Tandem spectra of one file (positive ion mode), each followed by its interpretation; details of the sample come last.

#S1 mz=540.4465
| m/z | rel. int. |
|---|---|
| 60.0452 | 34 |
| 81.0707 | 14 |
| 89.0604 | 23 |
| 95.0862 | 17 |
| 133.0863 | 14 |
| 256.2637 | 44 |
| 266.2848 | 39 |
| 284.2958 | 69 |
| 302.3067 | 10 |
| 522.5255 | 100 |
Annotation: Best ion formula, uncertain: C28H62NO8+. The call may need more than this one scan. RT 13.9 min.
Peak assignments: 81.0707 C6H9+ | 95.0862 C7H11+ | 256.2637 C16H34NO+ | 266.2848 C18H36N+ | 284.2958 C18H38NO+ | 302.3067 C18H40NO2+

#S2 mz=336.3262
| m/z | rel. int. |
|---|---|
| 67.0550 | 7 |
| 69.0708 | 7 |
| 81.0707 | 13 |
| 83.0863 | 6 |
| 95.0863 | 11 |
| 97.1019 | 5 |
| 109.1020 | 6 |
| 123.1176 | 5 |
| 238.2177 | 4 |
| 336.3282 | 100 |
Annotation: Ion formula C22H42NO+; adduct and structure open. RT 13.8 min.
Peak assignments: 67.0550 C5H7+ | 69.0708 C5H9+ | 81.0707 C6H9+ | 83.0863 C6H11+ | 95.0863 C7H11+ | 97.1019 C7H13+ | 109.1020 C8H13+ | 123.1176 C9H15+ | 238.2177 C15H28NO+ (C7H14 lost) | 336.3282 C22H42NO+ precursor

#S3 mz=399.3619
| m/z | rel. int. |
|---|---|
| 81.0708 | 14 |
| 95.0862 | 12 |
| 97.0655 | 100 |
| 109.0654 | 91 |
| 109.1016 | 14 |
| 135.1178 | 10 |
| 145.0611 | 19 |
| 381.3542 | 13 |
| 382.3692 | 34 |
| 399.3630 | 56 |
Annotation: [M+H]+ of C28H46O; best candidate, uncertain: campest-4-en-3-one, CC(C)C(C)CCC(C)C1CCC2C3CCC4=CC(=O)CCC4(C)C3CCC12C. RT 13.7 min.
Peak assignments: 81.0708 C6H9+ | 95.0862 C7H11+ | 97.0655 C6H9O+ | 109.0654 C7H9O+ | 109.1016 C8H13+ | 135.1178 C10H15+ | 381.3542 C28H45+ (H2O lost) | 399.3630 C28H47O+ precursor
Chance of each structure for C28H46O [M+H]+: campest-4-en-3-one, CC(C)C(C)CCC(C)C1CCC2C3CCC4=CC(=O)CCC4(C)C3CCC12C (0.67) | CCC(C)CCCC(C)C1CCC2C3CCC4=CC(=O)CCC4(C)C3CCC12C (0.03) | other (0.30)

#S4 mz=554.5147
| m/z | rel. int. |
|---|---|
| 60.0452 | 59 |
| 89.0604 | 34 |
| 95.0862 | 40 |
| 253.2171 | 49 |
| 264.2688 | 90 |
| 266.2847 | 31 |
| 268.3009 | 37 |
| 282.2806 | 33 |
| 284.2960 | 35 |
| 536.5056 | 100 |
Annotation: C34H68NO4+; most likely C34H67NO4 as [M+H]+. No structure assigned. RT 13.9 min.
Peak assignments: 60.0452 C2H6NO+ | 95.0862 C7H11+ | 253.2171 C16H29O2+ | 264.2688 C18H34N+ | 266.2847 C18H36N+ | 268.3009 C18H38N+ | 282.2806 C18H36NO+ | 284.2960 C18H38NO+ | 536.5056 C34H66NO3+ (H2O lost)

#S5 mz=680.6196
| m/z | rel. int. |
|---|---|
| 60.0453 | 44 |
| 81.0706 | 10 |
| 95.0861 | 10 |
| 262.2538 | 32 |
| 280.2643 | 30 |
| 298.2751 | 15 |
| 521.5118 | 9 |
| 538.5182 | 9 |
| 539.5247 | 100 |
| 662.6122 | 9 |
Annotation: Ion formula C42H82NO5+; adduct and structure open. RT 13.8 min.
Peak assignments: 60.0453 C2H6NO+ | 81.0706 C6H9+ | 95.0861 C7H11+ | 262.2538 C18H32N+ | 280.2643 C18H34NO+ | 298.2751 C18H36NO2+ | 662.6122 C42H80NO4+ (H2O lost)

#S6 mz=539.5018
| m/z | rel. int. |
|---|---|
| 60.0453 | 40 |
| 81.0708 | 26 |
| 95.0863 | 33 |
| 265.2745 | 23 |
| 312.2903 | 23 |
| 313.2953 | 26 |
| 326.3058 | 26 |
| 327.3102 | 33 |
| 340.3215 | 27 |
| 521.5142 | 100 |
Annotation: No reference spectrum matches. No confident formula. Small ions: 95.0863 C7H11+. RT 13.7 min.

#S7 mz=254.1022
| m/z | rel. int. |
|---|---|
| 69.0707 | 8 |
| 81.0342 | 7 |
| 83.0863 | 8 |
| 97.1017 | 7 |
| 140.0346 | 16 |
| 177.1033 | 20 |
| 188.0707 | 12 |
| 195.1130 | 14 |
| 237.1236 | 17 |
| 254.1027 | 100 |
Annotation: Best ion formula, uncertain: C12H16NO5+. This ion alone may not settle the call. RT 13.8 min.
Peak assignments: 69.0707 C5H9+ (C7H7NO5 lost) | 81.0342 C5H5O+ (C7H11NO4 lost) | 83.0863 C6H11+ (C6H5NO5 lost) | 97.1017 C7H13+ (C5H3NO5 lost) | 140.0346 C6H6NO3+ (C6H10O2 lost) | 188.0707 C11H10NO2+ (CH6O3 lost) | 254.1027 C12H16NO5+ precursor

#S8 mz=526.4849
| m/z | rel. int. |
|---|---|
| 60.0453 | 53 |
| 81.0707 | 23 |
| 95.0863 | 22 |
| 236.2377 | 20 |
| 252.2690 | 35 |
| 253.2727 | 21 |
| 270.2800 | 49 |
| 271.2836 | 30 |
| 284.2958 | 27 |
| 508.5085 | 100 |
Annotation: Best ion formula, uncertain: C32H64NO4+. RT 13.8 min.
Peak assignments: 60.0453 C2H6NO+ | 81.0707 C6H9+ | 95.0863 C7H11+ | 236.2377 C16H30N+ | 252.2690 C17H34N+ | 270.2800 C17H36NO+ | 284.2958 C18H38NO+

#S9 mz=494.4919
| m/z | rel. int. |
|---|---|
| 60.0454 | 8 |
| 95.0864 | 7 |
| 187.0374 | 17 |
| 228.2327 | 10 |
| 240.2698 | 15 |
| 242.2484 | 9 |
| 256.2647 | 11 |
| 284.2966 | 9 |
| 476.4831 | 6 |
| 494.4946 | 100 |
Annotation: Ion formula C32H64NO2+; adduct and structure open. RT 13.8 min.
Peak assignments: 60.0454 C2H6NO+ | 95.0864 C7H11+ | 228.2327 C14H30NO+ | 240.2698 C16H34N+ | 242.2484 C15H32NO+ | 256.2647 C16H34NO+ | 284.2966 C18H38NO+ | 494.4946 C32H64NO2+ precursor

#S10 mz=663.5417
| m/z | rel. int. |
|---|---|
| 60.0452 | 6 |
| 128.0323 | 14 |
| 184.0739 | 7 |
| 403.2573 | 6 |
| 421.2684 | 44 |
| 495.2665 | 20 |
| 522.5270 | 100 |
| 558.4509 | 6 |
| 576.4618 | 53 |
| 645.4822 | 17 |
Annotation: Ion formula C36H76N2O6P+; adduct and structure open. RT 13.7 min.

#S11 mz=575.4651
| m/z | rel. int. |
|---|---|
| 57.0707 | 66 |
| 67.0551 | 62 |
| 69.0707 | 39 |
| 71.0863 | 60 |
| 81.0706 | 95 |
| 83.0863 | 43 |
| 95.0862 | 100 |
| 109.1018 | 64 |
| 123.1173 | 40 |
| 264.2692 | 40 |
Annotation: Best ion formula, uncertain: C36H63O5+. RT 13.9 min.
Peak assignments: 57.0707 C4H9+ | 67.0551 C5H7+ | 69.0707 C5H9+ | 71.0863 C5H11+ | 81.0706 C6H9+ | 83.0863 C6H11+ | 95.0862 C7H11+ | 109.1018 C8H13+ | 123.1173 C9H15+

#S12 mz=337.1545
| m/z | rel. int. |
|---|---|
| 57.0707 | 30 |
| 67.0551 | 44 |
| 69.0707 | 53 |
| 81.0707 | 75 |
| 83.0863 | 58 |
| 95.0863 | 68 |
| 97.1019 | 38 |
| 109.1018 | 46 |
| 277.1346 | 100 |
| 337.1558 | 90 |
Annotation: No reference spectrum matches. Tentative formulas, best first: C20H21N2O3+ 0.70. The first would be C20H20N2O3 as [M+H]+. Assuming C20H21N2O3+: fragment formulas: 277.1346 C18H17N2O+, 109.1018 C8H13+, 97.1019 C7H13+, 95.0863 C7H11+, 83.0863 C6H11+, 81.0707 C6H9+, 69.0707 C5H9+, 67.0551 C5H7+, 57.0707 C4H9+. Neutral losses: C2H4O2 to 277.1346. RT 13.8 min.

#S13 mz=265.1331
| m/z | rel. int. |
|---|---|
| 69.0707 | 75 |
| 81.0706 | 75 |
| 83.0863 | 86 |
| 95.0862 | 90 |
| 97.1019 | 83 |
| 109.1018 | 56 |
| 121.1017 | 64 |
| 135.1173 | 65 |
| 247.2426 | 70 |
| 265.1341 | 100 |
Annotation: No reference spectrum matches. Tentative formulas, best first: C17H17N2O+ 0.59. The first would be C17H16N2O as [M+H]+. Assuming C17H17N2O+: fragments: 121.1017 C9H13+, 95.0862 C7H11+, 83.0863 C6H11+, 81.0706 C6H9+, 69.0707 C5H9+. RT 13.9 min.

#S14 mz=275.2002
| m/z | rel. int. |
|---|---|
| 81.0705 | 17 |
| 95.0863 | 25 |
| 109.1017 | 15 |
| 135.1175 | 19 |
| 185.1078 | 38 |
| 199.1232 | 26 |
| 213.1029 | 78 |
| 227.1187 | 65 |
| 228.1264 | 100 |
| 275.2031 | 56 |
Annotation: Best ion formula, uncertain: C18H27O2+. RT 13.9 min.

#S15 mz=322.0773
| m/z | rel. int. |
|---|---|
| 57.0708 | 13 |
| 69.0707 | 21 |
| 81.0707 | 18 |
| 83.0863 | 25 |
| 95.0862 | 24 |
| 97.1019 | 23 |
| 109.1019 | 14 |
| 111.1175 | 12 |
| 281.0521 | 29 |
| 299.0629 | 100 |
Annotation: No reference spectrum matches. No confident formula. Small ions: 111.1175 C8H15+, 109.1019 C8H13+, 97.1019 C7H13+, 95.0862 C7H11+, 83.0863 C6H11+, 81.0707 C6H9+, 69.0707 C5H9+. RT 13.8 min.

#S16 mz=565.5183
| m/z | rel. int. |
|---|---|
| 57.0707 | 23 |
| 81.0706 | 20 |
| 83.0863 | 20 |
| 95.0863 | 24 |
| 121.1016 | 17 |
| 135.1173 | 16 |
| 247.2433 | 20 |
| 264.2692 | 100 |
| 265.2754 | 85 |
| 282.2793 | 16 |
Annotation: Ion formula C36H69O4+; adduct and structure open. A better scan would help confirm this. RT 13.7 min.

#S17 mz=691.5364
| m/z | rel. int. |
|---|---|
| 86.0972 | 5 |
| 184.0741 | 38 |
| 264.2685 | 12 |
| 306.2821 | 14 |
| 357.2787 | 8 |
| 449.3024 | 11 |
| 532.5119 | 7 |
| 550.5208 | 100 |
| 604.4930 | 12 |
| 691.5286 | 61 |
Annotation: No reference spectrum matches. No confident formula. Neutral losses: C2H8NO4P to 550.5208. Small ions: 86.0972 C5H12N+. RT 13.8 min.

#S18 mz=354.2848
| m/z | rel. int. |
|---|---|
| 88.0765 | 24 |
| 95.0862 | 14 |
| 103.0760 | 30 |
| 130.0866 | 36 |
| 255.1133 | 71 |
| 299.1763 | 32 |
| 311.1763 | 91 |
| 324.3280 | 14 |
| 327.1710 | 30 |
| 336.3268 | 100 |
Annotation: Best ion formula, uncertain: C17H40NO6+. The call may need more than this one scan. Much of the strong signal is not assigned to this ion. RT 13.9 min.

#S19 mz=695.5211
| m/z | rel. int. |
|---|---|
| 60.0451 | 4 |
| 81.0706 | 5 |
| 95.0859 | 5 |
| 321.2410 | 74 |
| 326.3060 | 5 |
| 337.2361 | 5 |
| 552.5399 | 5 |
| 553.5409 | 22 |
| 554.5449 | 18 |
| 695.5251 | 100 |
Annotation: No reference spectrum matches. No confident formula. Small ions: 95.0859 C7H11+, 81.0706 C6H9+, 60.0451 C2H6NO+. RT 13.8 min.

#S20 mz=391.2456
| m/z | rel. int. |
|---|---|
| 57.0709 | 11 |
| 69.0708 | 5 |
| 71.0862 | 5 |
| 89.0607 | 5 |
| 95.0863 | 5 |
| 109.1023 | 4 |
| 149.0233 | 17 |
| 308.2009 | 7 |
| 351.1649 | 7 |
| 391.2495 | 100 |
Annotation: Best ion formula, uncertain: C21H36NaO5+. RT 13.9 min.
Peak assignments: 57.0709 C4H9+ | 69.0708 C5H9+ | 71.0862 C5H11+ | 95.0863 C7H11+ | 109.1023 C8H13+ | 149.0233 C8H5O3+ | 391.2495 C21H36NaO5+ precursor

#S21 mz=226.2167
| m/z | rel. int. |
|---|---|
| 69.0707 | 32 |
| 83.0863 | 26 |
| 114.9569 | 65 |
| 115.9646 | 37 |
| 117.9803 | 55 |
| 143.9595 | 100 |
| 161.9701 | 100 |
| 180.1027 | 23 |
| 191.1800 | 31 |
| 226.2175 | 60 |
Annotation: Best ion formula, uncertain: C14H28NO+. Much of the strong signal is not assigned to this ion. RT 13.8 min.

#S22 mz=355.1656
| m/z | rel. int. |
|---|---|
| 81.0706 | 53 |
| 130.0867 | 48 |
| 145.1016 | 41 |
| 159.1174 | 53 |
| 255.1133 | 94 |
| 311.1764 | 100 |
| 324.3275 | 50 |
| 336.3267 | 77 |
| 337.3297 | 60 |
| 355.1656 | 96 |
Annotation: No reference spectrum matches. No confident formula. Neutral losses: CO2 to 311.1764. Small ions: 159.1174 C12H15+, 145.1016 C11H13+, 130.0867 C6H12NO2+, 81.0706 C6H9+. RT 13.8 min.

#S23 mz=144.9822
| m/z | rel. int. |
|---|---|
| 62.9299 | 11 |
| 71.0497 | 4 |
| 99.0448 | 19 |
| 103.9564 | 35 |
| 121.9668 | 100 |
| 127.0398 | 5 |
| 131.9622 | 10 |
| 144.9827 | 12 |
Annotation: Likely inorganic or metal-containing ion. RT 13.8 min.

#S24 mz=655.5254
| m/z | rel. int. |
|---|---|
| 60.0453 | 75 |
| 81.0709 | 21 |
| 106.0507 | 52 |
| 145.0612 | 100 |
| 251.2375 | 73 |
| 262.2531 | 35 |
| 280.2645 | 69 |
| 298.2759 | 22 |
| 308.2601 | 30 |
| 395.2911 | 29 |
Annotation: C37H71N2O7+; most likely C37H70N2O7 as [M+H]+. No structure assigned. RT 13.9 min.
Peak assignments: 60.0453 C2H6NO+ | 81.0709 C6H9+ | 106.0507 C3H8NO3+ | 145.0612 C5H9N2O3+ | 251.2375 C17H31O+ | 262.2531 C18H32N+ | 280.2645 C18H34NO+ | 298.2759 C18H36NO2+ | 308.2601 C19H34NO2+ | 395.2911 C22H39N2O4+
Chance of each structure for C37H70N2O7 [M+H]+: CC(C)CCCCCCCCCCCC(=O)OC(CCCCCCCCCCCC(C)C)CC(=O)NCC(=O)NC(CO)C(=O)O (0.30) | NAGlySer 15:0/17:0, CCCCCCCCCCCCCCC(=O)OC(CCCCCCCC)CCCCCCCC(=O)NCC(=O)NC(CO)C(=O)O (0.03) | other (0.67)

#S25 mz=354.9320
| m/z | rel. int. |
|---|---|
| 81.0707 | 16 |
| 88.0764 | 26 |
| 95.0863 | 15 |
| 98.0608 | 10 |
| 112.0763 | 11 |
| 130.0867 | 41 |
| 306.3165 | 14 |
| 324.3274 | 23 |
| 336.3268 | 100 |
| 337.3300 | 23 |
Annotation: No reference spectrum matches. No confident formula. Small ions: 130.0867 C6H12NO2+, 112.0763 C6H10NO+, 98.0608 C5H8NO+, 95.0863 C7H11+, 88.0764 C4H10NO+, 81.0707 C6H9+. RT 13.8 min.

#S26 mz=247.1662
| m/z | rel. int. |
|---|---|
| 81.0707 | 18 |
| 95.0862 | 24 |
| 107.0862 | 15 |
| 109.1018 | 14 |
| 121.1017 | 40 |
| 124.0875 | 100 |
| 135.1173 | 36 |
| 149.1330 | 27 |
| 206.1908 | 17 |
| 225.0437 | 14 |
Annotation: Best ion formula, uncertain: C12H19N6+. The call may need more than this one scan. RT 13.8 min.
Peak assignments: 81.0707 C6H9+ (C6H10N6 lost) | 95.0862 C7H11+ (C5H8N6 lost) | 107.0862 C8H11+ (C4H8N6 lost) | 109.1018 C8H13+ (C4H6N6 lost) | 124.0875 C6H10N3+ (C6H9N3 lost)

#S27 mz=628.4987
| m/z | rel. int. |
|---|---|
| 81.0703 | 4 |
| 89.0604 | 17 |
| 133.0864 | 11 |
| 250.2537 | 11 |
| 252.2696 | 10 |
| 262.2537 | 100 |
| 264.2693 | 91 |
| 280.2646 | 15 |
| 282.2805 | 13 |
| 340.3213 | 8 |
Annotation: Best ion formula, uncertain: C32H70NO10+. The call may need more than this one scan. RT 13.8 min.
Peak assignments: 81.0703 C6H9+ | 89.0604 C4H9O2+ | 133.0864 C6H13O3+ | 250.2537 C17H32N+ | 252.2696 C17H34N+ | 262.2537 C18H32N+ | 264.2693 C18H34N+ | 280.2646 C18H34NO+ | 282.2805 C18H36NO+

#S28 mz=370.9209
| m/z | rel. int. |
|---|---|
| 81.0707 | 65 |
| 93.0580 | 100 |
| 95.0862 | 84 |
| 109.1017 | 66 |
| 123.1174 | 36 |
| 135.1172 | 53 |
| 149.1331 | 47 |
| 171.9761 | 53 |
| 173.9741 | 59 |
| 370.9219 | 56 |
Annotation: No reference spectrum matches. No confident formula. Small ions: 149.1331 C11H17+, 135.1172 C10H15+, 123.1174 C9H15+, 109.1017 C8H13+, 95.0862 C7H11+, 81.0707 C6H9+. RT 13.9 min.

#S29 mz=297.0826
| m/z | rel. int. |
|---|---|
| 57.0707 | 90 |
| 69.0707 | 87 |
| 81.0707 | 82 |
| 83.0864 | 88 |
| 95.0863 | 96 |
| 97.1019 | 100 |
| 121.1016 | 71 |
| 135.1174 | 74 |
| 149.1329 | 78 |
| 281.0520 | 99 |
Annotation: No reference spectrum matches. No confident formula. Small ions: 95.0863 C7H11+, 83.0864 C6H11+, 81.0707 C6H9+, 69.0707 C5H9+. RT 13.7 min.

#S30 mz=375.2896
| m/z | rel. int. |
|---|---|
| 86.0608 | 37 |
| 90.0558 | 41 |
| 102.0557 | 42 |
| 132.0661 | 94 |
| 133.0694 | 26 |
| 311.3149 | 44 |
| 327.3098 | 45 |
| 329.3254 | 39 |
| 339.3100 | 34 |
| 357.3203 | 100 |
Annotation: Best ion formula, uncertain: C24H39O3+. Much of the strong signal is not assigned to this ion. RT 13.8 min.

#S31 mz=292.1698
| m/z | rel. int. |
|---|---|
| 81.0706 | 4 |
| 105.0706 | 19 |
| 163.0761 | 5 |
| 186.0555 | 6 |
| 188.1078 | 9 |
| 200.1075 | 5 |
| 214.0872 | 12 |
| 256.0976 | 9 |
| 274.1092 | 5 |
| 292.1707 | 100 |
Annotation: Best ion formula, uncertain: C20H22NO+. RT 13.7 min.
Peak assignments: 81.0706 C6H9+ | 105.0706 C8H9+ (C12H13NO lost) | 188.1078 C12H14NO+ (C8H8 lost) | 200.1075 C13H14NO+ (C7H8 lost) | 292.1707 C20H22NO+ precursor

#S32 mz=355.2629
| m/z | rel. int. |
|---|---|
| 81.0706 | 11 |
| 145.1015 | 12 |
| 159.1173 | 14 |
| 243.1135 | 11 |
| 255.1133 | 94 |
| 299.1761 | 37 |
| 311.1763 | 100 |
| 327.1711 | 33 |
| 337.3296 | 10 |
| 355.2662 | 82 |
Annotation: Best ion formula, uncertain: C24H35O2+. Much of the strong signal is not assigned to this ion. RT 13.9 min.

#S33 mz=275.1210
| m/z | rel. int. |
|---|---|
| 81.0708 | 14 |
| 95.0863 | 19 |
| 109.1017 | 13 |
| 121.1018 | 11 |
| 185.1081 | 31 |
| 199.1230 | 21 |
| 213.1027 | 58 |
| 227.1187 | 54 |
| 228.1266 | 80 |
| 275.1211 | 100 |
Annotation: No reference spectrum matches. Tentative formulas, best first: C15H19N2OS+ 0.82. The first would be C15H18N2OS as [M+H]+. Assuming C15H19N2OS+: fragment formulas: 227.1187 C14H15N2O+, 213.1027 C13H13N2O+, 199.1230 C13H15N2+, 185.1081 C12H13N2+, 121.1018 C9H13+, 109.1017 C8H13+, 95.0863 C7H11+, 81.0708 C6H9+. Neutral losses: CH4S to 227.1187. RT 13.9 min.

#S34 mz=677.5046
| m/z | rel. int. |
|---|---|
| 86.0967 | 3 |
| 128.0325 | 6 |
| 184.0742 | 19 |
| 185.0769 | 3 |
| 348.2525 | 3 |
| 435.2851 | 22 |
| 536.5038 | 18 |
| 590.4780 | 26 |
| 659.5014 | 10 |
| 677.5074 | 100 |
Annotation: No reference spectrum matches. No confident formula. Small ions: 86.0967 C5H12N+. RT 13.7 min.

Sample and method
Source given for the study: cereal vinegar sediment (food)
MS platform: Q Exactive HF-X
Study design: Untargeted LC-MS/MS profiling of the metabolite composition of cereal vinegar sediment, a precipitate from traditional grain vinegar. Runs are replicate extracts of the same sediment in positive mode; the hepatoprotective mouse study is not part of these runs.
Run details: method: positive mode, HSS T3, Q Exactive HF-X; extract: 80% methanol; material: cereal vinegar sediment
Study: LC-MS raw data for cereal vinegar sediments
